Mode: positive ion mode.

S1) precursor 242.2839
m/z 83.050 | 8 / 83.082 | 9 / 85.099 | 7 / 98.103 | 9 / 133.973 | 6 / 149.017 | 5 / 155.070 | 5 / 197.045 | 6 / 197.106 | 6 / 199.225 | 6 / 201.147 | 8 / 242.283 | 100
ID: Best ion formula, uncertain: C16H36N+. RT = 14.3 min

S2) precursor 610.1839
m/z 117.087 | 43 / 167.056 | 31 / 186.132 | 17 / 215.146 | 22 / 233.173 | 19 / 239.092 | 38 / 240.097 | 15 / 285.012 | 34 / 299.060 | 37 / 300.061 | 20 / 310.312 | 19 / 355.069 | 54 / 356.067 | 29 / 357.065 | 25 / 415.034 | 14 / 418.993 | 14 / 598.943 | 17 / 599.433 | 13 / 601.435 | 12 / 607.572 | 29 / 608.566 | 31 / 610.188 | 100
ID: Reads as siloxane background ion. This scan alone may not settle the call. Estimated probability 0.93. RT = 14.3 min

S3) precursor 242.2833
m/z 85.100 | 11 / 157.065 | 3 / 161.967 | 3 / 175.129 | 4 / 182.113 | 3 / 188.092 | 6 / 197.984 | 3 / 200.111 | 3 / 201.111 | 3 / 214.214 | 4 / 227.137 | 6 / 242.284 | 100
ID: The ion is C16H36N+. RT = 14.4 min

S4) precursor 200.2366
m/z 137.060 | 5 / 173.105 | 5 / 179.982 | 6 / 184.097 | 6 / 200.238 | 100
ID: Best ion formula, uncertain: C13H30N+. RT = 14.4 min

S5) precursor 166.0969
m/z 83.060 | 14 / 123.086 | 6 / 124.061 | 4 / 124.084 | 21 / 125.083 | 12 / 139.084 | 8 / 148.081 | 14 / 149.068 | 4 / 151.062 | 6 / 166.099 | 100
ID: Best ion formula, uncertain: C8H12N3O+. This scan alone may not settle the call. RT = 14.4 min

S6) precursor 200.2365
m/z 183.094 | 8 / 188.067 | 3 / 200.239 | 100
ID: Best ion formula, uncertain: C13H30N+. This scan alone may not settle the call. RT = 14.4 min

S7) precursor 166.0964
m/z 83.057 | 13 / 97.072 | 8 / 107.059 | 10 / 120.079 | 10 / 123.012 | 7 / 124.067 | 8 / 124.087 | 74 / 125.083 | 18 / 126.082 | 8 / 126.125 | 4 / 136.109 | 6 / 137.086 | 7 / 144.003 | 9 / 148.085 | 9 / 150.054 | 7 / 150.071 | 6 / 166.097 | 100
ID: Best ion formula, uncertain: C8H12N3O+. This scan alone may not settle the call. Estimated probability 0.79. RT = 14.4 min.
Ranked candidates for C8H11N3O [M+H]+: N-(2,5-dimethylpyrimidin-4-yl)acetamide, CC(=O)Nc1nc(C)ncc1C (in silico) 6% | CC(=O)Nc1cnc(C)nc1C (in silico) 3% | CC(=O)Nc1nc(C)cnc1C (in silico) 3% | something else 88%
Peak assignments: 124.087 = C6H10N3+ (C2H2O lost) | 148.085 = C8H10N3+ (H2O lost) | 166.097 = C8H12N3O+ precursor

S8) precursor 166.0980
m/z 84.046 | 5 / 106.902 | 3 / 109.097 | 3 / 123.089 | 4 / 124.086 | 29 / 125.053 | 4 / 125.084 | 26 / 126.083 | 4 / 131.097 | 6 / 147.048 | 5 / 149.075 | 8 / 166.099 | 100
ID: Ranked ion formulas (unconfirmed): C8H12N3O+ (35% of fragment height). Top candidate: [M+H]+ of C8H11N3O. RT = 14.5 min

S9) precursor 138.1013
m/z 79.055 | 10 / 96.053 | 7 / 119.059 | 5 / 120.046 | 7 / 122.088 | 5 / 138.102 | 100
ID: Best ion formula, uncertain: C7H12N3+. This scan alone may not settle the call. RT = 14.5 min

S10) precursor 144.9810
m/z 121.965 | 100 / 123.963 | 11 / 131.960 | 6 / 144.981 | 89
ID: Reads as inorganic or metal-containing ion. Estimated probability 0.80. RT = 14.5 min

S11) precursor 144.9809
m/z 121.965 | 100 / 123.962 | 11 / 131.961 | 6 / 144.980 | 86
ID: Reads as inorganic or metal-containing ion. Estimated probability 0.80. RT = 14.5 min

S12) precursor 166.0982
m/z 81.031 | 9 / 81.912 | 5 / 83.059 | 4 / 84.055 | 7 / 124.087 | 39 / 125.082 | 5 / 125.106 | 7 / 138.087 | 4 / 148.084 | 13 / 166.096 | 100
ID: Likely formula C8H11N3O ([M+H]+, ion C8H12N3O+). Estimated probability 0.90. RT = 14.5 min.
Ranked candidates for C8H11N3O [M+H]+: N-(4,6-dimethylpyrimidin-2-yl)acetamide, CC(=O)Nc1nc(C)cc(C)n1 6% | 1-(4,6-dimethyl-1,3,5-triazin-2-yl)propan-2-one, CC(=O)Cc1nc(C)nc(C)n1 5% | CC(=O)Nc1cnc(C)nc1C (in silico) 3% | N-(2,5-dimethylpyrimidin-4-yl)acetamide, CC(=O)Nc1nc(C)ncc1C (in silico) 3% | something else 83%
Peak assignments: 83.059 = C4H7N2+ (C4H5NO lost) | 84.055 = C3H6N3+ (C5H6O lost) | 124.087 = C6H10N3+ (C2H2O lost) | 166.096 = C8H12N3O+ precursor

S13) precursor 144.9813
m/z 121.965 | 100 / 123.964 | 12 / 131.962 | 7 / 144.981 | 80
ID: Reads as inorganic or metal-containing ion. Estimated probability 0.80. RT = 14.6 min

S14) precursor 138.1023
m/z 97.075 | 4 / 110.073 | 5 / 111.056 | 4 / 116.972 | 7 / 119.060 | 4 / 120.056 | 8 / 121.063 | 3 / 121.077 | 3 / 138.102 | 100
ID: Best ion formula, uncertain: C7H12N3+. RT = 14.6 min

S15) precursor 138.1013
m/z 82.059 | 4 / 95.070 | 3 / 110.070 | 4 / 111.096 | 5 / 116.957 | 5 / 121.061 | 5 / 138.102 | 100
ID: Best ion formula, uncertain: C7H12N3+. This scan alone may not settle the call. RT = 14.6 min

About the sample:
Source: Homo sapiens
Acquired on: maXis
Method: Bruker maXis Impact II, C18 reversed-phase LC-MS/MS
Material: sputum
Clinical group: cystic fibrosis
Extract: ethyl acetate and methanol
Project: Longitudinal CF Sputum Samples
